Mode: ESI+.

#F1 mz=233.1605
[56.3443,91];[70.0650,85] (C4H8N+);[113.6266,79];[128.1077,100] (C7H14NO+)
Annotation: Ion formula probably C9H21N4O3+. Observed at 11.0 min. CE 50.

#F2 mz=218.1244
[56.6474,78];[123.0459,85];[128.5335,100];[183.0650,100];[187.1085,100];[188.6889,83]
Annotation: Ion formula C7H16N5O3+; adduct and structure open. This scan alone may not settle the call. Some main peaks are unassigned, so the spectrum may be mixed. Observed at 11.0 min. CE 50.

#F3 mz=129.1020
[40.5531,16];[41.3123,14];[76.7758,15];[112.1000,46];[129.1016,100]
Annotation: Ion formula C6H13N2O+; adduct and structure open. This scan alone may not settle the call. Observed at 11.1 min. CE 50.
Chance of each structure for C6H12N2O [M+H]+: 0.32 1-oxido-4-aza-1-azoniabicyclo[2.2.2]octane, [O-][N+]12CCN(CC1)CC2; 0.68 none of these

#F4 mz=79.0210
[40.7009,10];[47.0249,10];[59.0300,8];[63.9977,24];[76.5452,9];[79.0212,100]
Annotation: Ion C2H7OS+, likely [M+H]+ of C2H6OS; structure open. Observed at 11.0 min. CE 50.

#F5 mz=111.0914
[62.5304,1];[70.0650,18] (C4H8N+ loss of C2H3N);[111.0915,100] (C6H11N2+ (precursor))
Annotation: Ion formula C6H11N2+; adduct and structure open. May be an in-source fragment. Observed at 11.0 min. CE 50.

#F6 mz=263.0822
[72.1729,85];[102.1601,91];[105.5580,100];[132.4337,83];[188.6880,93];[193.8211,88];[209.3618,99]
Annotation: Ion formula probably C8H20KN2O3S+. Another ion of the same compound would help confirm this. Some main peaks are unassigned, so the spectrum may be mixed. Observed at 11.0 min. CE 50.

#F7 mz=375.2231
[74.0237,8] (C2H4NO2+);[84.0806,91] (C5H10N+);[86.0963,100] (C5H12N+);[129.1020,24] (C6H13N2O+);[130.0862,46] (C6H12NO2+);[147.1125,49] (C6H15N2O2+);[155.1182,5] (C8H15N2O+);[184.0951,4];[201.1231,31] (C9H17N2O3+);[229.1172,3];[260.1971,19] (C12H26N3O3+);[358.1972,4] (C16H28N3O6+ loss of NH3);[375.2225,20] (C16H31N4O6+ (precursor))
Annotation: Tentatively aspartylisoleucyllysine, CCC(C)C(NC(=O)C(N)CC(=O)O)C(=O)NC(CCCCN)C(=O)O or a related isomer (C16H30N4O6, [M+H]+). Observed at 11.1 min. CE 50.
Chance of each structure for C16H30N4O6 [M+H]+: 0.10 aspartylleucyllysine, CC(C)CC(NC(=O)C(N)CC(=O)O)C(=O)NC(CCCCN)C(=O)O; 0.09 aspartylisoleucyllysine, CCC(C)C(NC(=O)C(N)CC(=O)O)C(=O)NC(CCCCN)C(=O)O; 0.81 none of these

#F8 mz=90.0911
[44.0494,100] (C2H6N+ loss of C2H6O);[54.9643,7];[64.9742,6];[70.0816,6];[72.0808,32] (C4H10N+ loss of H2O);[90.0915,31] (C4H12NO+ (precursor))
Annotation: Tentatively Dimethylethanolamine, CN(C)CCO (C4H11NO, [M+H]+). The spectrum may be mixed. Observed at 11.0 min. CE 50.
Chance of each structure for C4H11NO [M+H]+: 0.70 Dimethylethanolamine, CN(C)CCO; 0.06 2-(ethylamino)ethanol, CCNCCO; 0.24 none of these

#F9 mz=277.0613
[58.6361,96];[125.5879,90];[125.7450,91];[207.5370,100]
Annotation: Ion formula C8H18KN2O4S+; adduct and structure open. Another ion of the same compound would help confirm this. Some main peaks are unassigned, so the spectrum may be mixed. Observed at 11.0 min. CE 50.

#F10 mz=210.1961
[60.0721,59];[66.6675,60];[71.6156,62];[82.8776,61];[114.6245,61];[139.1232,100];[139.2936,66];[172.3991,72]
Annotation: Ion formula C12H24N3+; adduct and structure open. This scan alone may not settle the call. Some main peaks are unassigned, so the spectrum may be mixed. Observed at 11.1 min. CE 50.

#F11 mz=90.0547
[44.0494,100] (C2H6N+ loss of CH2O2);[53.1817,8];[59.2374,6];[59.5043,7];[66.5259,6];[69.1626,8];[72.0808,29]
Annotation: Tentatively Alanine, CC(N)C(=O)O (C3H7NO2, [M+H]+). Observed at 11.0 min. CE 50.
Chance of each structure for C3H7NO2 [M+H]+: 0.51 Alanine, CC(N)C(=O)O; 0.13 Sarcosine, CNCC(=O)O; 0.36 none of these

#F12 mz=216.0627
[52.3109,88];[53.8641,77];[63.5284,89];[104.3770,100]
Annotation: Ion formula probably C5H15NO6P+. This scan alone may not settle the call. Some main peaks are unassigned, so the spectrum may be mixed. Observed at 11.0 min. CE 50.

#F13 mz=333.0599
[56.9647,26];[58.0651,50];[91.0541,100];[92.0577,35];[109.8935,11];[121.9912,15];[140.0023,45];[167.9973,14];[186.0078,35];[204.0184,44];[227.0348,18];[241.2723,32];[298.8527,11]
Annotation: Losses from the precursor: C5H7NO3 to 204.0184. The spectrum may be mixed. Observed at 11.0 min. CE 50.

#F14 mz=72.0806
[44.0495,16] (C2H6N+ loss of C2H4);[49.3034,7];[55.0542,40] (C4H7+ loss of NH3);[55.2625,7];[72.0807,100] (C4H10N+ (precursor))
Annotation: Ion C4H10N+, likely [M+H]+ of C4H9N; structure open. Observed at 11.0 min. CE 50.
Chance of each structure: 0.22 Pyrrolidine, C1CCNC1 as [M+H]+; 0.03 1-aminobutan-2-ol, CCC(O)CN as [M+H-H2O]+; 0.75 none of these

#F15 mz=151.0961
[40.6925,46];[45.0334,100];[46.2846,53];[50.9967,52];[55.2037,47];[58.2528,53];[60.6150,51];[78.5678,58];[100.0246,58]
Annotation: Ion formula C6H15O4+; adduct and structure open. Some main peaks are unassigned, so the spectrum may be mixed. Observed at 11.0 min. CE 50.

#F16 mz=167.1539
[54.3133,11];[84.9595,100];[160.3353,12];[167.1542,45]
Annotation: Likely inorganic or metal-containing ion. This scan alone may not settle the call. The spectrum may be mixed. Observed at 11.0 min. CE 50.

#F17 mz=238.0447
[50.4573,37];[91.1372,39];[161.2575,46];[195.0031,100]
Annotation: Ion formula probably C5H14NNaO6P+. This scan alone may not settle the call. Some main peaks are unassigned, so the spectrum may be mixed. Observed at 11.1 min. CE 50.

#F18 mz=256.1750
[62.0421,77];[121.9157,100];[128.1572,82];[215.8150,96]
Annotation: Ion formula probably C10H26NO6+. Another ion of the same compound would help confirm this. Some main peaks are unassigned, so the spectrum may be mixed. Observed at 11.1 min. CE 50.

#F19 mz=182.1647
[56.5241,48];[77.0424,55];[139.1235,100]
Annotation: Ion formula C10H20N3+; adduct and structure open. This scan alone may not settle the call. Some main peaks are unassigned, so the spectrum may be mixed. Observed at 11.0 min. CE 50.

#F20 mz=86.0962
[44.0494,41] (C2H6N+ loss of C3H6);[48.9571,22];[86.0964,100] (C5H12N+ (precursor))
Annotation: Ion C5H12N+, likely [M+H]+ of C5H11N; structure open. This scan alone may not settle the call. Observed at 11.0 min. CE 50.
Chance of each structure: 0.28 Piperidine, C1CCNCC1 as [M+H]+; 0.05 4-aminopentan-2-ol, CC(N)CC(C)O as [M+H-H2O]+; 0.03 3-methylbutan-1-imine, CC(C)CC=N as [M+H]+; 0.64 none of these

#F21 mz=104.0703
[58.0650,100] (C3H8N+ loss of CH2O2);[76.8961,39];[86.0598,45] (C4H8NO+ loss of H2O)
Annotation: Ion C4H10NO2+, likely [M+H]+ of C4H9NO2; structure open. Observed at 11.1 min. CE 50.

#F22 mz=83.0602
[42.0338,100] (C2H4N+ loss of C2H3N);[48.9341,3];[49.1297,4];[55.7115,3];[83.0604,27] (C4H7N2+ (precursor))
Annotation: Ion formula C4H7N2+; adduct and structure open. This scan alone may not settle the call. Observed at 11.0 min. CE 50.

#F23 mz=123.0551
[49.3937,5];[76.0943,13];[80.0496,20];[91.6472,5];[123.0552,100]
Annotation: Ion formula C6H7N2O+; adduct and structure open. This scan alone may not settle the call. Observed at 11.0 min. CE 50.

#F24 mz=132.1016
[41.0386,3];[44.0494,19] (C2H6N+ loss of C4H8O2);[69.0701,7] (C5H9+ loss of CH5NO2);[86.0602,4];[86.0964,100] (C5H12N+ loss of CH2O2);[89.9271,3];[90.0547,7] (C3H8NO2+ loss of C3H6)
Annotation: Likely Leucine, CC(C)CC(N)C(=O)O or a close isomer (C6H13NO2, [M+H]+). Likely class: Carboxylic acids and derivatives. Observed at 11.0 min. CE 50.
Chance of each structure for C6H13NO2 [M+H]+: 0.82 Leucine, CC(C)CC(N)C(=O)O; 0.18 none of these

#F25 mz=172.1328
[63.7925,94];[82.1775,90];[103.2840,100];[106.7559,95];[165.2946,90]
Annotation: Ion formula C9H18NO2+; adduct and structure open. This scan alone may not settle the call. Some main peaks are unassigned, so the spectrum may be mixed. Observed at 11.1 min. CE 50.

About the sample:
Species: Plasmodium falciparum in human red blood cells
Instrument: Thermo Orbitrap Exploris 240
This injection: strain: PfD7-GFP; time: 12 h; health: infected; material: red blood cells; dose: 41 µM; chromatography: HILIC; Atlantis Premier BEH Z-HILIC (100 x 2.1mm, 1.7um)
Title: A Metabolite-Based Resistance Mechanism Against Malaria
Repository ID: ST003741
